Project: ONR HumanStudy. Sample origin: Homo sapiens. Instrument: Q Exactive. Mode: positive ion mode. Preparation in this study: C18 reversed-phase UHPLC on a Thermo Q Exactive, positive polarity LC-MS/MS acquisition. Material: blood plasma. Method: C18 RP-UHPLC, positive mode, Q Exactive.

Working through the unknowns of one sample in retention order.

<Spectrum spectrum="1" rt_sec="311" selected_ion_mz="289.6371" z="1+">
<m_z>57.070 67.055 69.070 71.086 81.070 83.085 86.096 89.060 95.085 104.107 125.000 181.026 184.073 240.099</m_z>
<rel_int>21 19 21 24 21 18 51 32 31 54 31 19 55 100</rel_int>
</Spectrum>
Fragments with one fitting formula: 89.060 C4H9O2+, 86.096 C5H12N+, 83.085 C6H11+, 81.070 C6H9+, 71.086 C5H11+, 69.070 C5H9+, 67.055 C5H7+, 57.070 C4H9+. Often a marker: 89.060 (polyethylene glycol unit); isomers are possible.

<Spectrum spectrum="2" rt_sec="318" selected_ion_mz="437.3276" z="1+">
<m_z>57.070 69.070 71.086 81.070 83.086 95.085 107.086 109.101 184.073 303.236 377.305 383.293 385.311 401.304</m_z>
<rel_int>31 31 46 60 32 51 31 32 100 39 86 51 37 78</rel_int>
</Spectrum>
Losses from the precursor: C2H4O2 to 377.305. Fragments with one fitting formula: 109.101 C8H13+, 107.086 C8H11+, 95.085 C7H11+, 83.086 C6H11+, 81.070 C6H9+, 71.086 C5H11+, 69.070 C5H9+, 57.070 C4H9+.

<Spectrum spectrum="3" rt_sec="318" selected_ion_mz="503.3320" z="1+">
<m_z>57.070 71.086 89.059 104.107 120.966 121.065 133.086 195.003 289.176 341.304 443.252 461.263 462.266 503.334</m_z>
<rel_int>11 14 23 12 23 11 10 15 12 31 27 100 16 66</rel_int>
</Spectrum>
Fragments with one fitting formula: 104.107 C5H14NO+, 89.059 C4H9O2+, 71.086 C5H11+, 57.070 C4H9+. Often a marker: 89.059 (polyethylene glycol unit); isomers are possible.

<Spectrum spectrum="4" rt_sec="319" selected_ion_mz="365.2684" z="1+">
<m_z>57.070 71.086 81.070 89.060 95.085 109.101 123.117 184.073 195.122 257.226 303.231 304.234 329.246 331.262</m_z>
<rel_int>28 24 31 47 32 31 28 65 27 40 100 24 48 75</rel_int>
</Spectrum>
Losses from the precursor: 2 H2O to 329.246. Fragments with one fitting formula: 123.117 C9H15+, 109.101 C8H13+, 95.085 C7H11+, 89.060 C4H9O2+, 81.070 C6H9+, 71.086 C5H11+, 57.070 C4H9+. Often a marker: 89.060 (polyethylene glycol unit); isomers are possible. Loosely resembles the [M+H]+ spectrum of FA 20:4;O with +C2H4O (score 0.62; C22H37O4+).

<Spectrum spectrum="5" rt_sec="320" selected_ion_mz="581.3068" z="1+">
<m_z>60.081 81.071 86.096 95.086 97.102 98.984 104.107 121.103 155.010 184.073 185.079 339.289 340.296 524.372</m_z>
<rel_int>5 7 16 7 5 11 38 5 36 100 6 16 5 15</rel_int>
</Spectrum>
Fragments with one fitting formula: 104.107 C5H14NO+, 95.086 C7H11+, 86.096 C5H12N+, 81.071 C6H9+, 60.081 C3H10N+. Often a marker: 104.107 (choline); isomers are possible.

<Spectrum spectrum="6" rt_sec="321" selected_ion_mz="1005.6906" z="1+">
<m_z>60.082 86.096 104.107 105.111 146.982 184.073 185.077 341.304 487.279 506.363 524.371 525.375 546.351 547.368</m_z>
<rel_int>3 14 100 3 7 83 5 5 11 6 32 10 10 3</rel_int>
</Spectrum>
Fragments with one fitting formula: 104.107 C5H14NO+, 86.096 C5H12N+. Often a marker: 104.107 (choline); isomers are possible.

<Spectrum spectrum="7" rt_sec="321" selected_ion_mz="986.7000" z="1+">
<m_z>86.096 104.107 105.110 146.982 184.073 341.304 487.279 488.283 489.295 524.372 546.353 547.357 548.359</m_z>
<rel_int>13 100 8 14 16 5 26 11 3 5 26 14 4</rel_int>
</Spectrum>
Fragments with one fitting formula: 104.107 C5H14NO+, 86.096 C5H12N+. Often a marker: 104.107 (choline); isomers are possible.

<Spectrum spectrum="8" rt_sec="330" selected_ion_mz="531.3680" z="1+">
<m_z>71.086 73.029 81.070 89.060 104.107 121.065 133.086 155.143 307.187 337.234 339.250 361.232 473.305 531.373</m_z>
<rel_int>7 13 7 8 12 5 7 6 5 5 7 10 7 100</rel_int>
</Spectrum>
Fragments with one fitting formula: 104.107 C5H14NO+, 89.060 C4H9O2+, 81.070 C6H9+, 73.029 C3H5O2+, 71.086 C5H11+. Often a marker: 104.107 (choline), 89.060 (polyethylene glycol unit); isomers are possible.

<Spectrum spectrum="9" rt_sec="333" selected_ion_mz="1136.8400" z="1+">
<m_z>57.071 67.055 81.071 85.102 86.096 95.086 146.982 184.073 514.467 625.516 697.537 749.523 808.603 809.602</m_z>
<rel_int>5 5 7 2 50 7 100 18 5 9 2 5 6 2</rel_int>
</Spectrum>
Fragments with one fitting formula: 95.086 C7H11+, 86.096 C5H12N+, 81.071 C6H9+.

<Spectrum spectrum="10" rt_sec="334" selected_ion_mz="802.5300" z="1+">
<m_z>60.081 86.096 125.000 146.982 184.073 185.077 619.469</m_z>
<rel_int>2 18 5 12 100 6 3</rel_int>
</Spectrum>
Tentative composition C44H78NNaO8P+. Likely class: Glycerophospholipids. (p = 0.87).
Peaks:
  86.096 C5H12N+
  146.982 C2H5NaO4P+

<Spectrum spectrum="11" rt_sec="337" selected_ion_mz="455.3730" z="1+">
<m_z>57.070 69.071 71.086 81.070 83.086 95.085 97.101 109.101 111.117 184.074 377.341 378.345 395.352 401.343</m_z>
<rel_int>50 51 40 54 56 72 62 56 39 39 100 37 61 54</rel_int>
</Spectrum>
Losses from the precursor: 3 H2O to 401.343, C2H4O2 to 395.352. Tentative formulas, best first: C27H51O5+ (score 0.61, explains 76%). If right, neutral C27H50O5, [M+H]+. Assuming C27H51O5+: assigned ions: 401.343 C27H45O2+, 395.352 C25H47O3+, 377.341 C25H45O2+, 111.117 C8H15+, 109.101 C8H13+, 97.101 C7H13+, 95.085 C7H11+, 83.086 C6H11+, 81.070 C6H9+, 71.086 C5H11+, 69.071 C5H9+, 57.070 C4H9+.

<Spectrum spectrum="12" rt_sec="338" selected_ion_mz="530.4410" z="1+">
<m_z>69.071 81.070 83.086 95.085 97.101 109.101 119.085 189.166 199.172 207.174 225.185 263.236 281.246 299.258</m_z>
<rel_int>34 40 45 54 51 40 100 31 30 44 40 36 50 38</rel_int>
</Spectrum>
Tentative formulas, best first: C30H60NO6+ (score 0.72, explains 83%). Assuming C30H60NO6+: fragment formulas: 299.258 C18H35O3+, 281.246 C18H33O2+, 263.236 C18H31O+, 225.185 C14H25O2+, 207.174 C14H23O+, 119.085 C9H11+, 109.101 C8H13+, 97.101 C7H13+, 95.085 C7H11+, 83.086 C6H11+, 81.070 C6H9+, 69.071 C5H9+.

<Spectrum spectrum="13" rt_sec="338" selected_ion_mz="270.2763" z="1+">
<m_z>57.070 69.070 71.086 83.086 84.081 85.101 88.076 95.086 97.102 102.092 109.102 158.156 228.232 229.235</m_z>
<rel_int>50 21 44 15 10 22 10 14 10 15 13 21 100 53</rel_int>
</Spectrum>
Fragments with one fitting formula: 69.070 C5H9+, 57.070 C4H9+.

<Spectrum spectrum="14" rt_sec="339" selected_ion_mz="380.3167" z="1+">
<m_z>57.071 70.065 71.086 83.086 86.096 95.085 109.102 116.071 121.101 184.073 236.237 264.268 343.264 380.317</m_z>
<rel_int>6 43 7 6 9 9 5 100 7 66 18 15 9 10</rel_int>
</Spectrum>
Fragments with one fitting formula: 121.101 C9H13+, 116.071 C5H10NO2+, 109.102 C8H13+, 95.085 C7H11+, 86.096 C5H12N+, 83.086 C6H11+, 71.086 C5H11+, 70.065 C4H8N+, 57.071 C4H9+. Often a marker: 70.065 (proline immonium); isomers are possible.

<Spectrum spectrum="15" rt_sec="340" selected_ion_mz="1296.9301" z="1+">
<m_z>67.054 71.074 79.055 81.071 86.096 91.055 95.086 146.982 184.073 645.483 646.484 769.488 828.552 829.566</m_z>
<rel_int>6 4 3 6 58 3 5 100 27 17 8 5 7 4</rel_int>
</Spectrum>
Fragments with one fitting formula: 95.086 C7H11+, 86.096 C5H12N+, 81.071 C6H9+, 67.054 C5H7+.

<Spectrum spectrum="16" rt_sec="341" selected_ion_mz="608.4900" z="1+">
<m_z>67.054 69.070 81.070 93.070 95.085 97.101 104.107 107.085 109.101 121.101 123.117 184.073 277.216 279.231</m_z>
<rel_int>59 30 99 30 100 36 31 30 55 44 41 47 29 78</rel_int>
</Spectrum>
Fragments with one fitting formula: 123.117 C9H15+, 121.101 C9H13+, 109.101 C8H13+, 107.085 C8H11+, 104.107 C5H14NO+, 97.101 C7H13+, 95.085 C7H11+, 93.070 C7H9+, 81.070 C6H9+, 69.070 C5H9+, 67.054 C5H7+. Often a marker: 104.107 (choline); isomers are possible. Tentative formulas, best first: C36H66NO6+ (score 0.46, explains 100%).

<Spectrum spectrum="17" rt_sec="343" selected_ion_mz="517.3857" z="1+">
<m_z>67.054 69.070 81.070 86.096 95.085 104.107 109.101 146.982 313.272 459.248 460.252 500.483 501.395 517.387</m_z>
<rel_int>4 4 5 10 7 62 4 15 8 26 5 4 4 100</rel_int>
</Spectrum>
Fragments with one fitting formula: 109.101 C8H13+, 104.107 C5H14NO+, 95.085 C7H11+, 86.096 C5H12N+, 81.070 C6H9+, 69.070 C5H9+, 67.054 C5H7+. Often a marker: 104.107 (choline), 86.096 (leucine or isoleucine immonium); isomers are possible.

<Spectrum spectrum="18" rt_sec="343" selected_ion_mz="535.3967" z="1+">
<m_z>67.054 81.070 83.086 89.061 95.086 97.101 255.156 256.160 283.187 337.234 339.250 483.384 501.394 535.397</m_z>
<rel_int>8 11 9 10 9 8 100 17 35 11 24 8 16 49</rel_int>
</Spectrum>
Fragments with one fitting formula: 97.101 C7H13+, 95.086 C7H11+, 89.061 C4H9O2+, 83.086 C6H11+, 81.070 C6H9+, 67.054 C5H7+.

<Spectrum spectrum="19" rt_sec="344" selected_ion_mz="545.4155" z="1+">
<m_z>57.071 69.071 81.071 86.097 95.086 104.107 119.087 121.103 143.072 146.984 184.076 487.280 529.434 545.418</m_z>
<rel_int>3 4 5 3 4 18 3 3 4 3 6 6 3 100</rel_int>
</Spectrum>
Fragments with one fitting formula: 104.107 C5H14NO+, 95.086 C7H11+, 86.097 C5H12N+, 81.071 C6H9+, 69.071 C5H9+, 57.071 C4H9+. Often a marker: 104.107 (choline); isomers are possible.

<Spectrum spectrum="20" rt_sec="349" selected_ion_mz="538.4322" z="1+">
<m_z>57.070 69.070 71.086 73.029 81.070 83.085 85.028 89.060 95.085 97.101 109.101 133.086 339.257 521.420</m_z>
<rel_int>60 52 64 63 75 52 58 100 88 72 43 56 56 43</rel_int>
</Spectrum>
Tentative composition C28H60NO8+. A better scan would help confirm this. (p = 0.81).
Peaks:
  57.070 C4H9+
  69.070 C5H9+
  71.086 C5H11+
  73.029 C3H5O2+
  81.070 C6H9+
  83.085 C6H11+
  85.028 C4H5O2+
  95.085 C7H11+
  97.101 C7H13+
  109.101 C8H13+

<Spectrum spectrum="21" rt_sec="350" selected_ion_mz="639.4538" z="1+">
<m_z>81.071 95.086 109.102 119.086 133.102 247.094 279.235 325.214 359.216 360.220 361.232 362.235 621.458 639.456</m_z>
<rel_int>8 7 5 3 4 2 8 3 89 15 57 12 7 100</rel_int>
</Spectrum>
Fragments with one fitting formula: 109.102 C8H13+, 95.086 C7H11+, 81.071 C6H9+.

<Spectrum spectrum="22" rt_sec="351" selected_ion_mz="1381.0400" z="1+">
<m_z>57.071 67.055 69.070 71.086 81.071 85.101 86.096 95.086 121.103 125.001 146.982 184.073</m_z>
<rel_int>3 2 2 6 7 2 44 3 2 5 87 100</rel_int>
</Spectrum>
Fragments with one fitting formula: 86.096 C5H12N+, 81.071 C6H9+, 71.086 C5H11+.

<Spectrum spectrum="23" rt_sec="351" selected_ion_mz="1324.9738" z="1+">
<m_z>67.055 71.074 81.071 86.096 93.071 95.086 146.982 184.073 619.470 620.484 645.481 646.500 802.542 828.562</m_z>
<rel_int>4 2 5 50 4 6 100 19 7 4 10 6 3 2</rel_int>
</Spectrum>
Fragments with one fitting formula: 95.086 C7H11+, 86.096 C5H12N+, 81.071 C6H9+.

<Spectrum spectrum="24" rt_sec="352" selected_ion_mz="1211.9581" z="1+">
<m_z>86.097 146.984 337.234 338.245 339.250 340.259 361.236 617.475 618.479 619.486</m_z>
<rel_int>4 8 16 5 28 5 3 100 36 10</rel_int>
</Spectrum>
Tentative composition C72H132NaO12+. This ion alone may not settle the call. Some main peaks are unassigned, so the spectrum may be mixed.

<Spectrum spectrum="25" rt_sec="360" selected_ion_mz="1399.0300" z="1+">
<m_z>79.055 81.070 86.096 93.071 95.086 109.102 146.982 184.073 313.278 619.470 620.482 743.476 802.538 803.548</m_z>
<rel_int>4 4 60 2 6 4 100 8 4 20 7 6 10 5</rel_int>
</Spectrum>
Fragments with one fitting formula: 95.086 C7H11+, 86.096 C5H12N+.

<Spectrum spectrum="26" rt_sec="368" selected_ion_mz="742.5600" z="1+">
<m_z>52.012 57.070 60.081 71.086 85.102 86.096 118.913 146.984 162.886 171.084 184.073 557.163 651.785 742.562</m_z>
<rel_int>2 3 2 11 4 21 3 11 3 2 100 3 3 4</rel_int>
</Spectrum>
Fragments with one fitting formula: 86.096 C5H12N+, 71.086 C5H11+.

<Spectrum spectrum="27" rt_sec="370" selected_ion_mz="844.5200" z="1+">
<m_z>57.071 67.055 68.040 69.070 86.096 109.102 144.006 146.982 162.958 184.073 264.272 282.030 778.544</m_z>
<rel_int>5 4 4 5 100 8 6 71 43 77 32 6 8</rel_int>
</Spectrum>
Fragments with one fitting formula: 86.096 C5H12N+, 69.070 C5H9+, 57.071 C4H9+.

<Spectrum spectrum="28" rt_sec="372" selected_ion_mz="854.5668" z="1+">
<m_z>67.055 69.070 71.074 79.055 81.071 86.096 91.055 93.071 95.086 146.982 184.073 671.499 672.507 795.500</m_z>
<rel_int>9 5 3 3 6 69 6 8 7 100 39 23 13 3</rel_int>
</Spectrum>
C48H82NNaO8P+; most likely C48H82NO8P as [M+Na]+. No structure assigned. Likely class: Glycerophospholipids. (p = 0.90).
Peaks:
  67.055 C5H7+
  69.070 C5H9+
  81.071 C6H9+
  86.096 C5H12N+
  91.055 C7H7+
  93.071 C7H9+
  95.086 C7H11+
  146.982 C2H5NaO4P+

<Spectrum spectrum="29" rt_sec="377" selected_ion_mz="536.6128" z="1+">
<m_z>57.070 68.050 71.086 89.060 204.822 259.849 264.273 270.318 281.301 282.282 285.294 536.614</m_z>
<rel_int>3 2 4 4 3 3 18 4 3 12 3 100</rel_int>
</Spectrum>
Tentative composition C37H78N+.
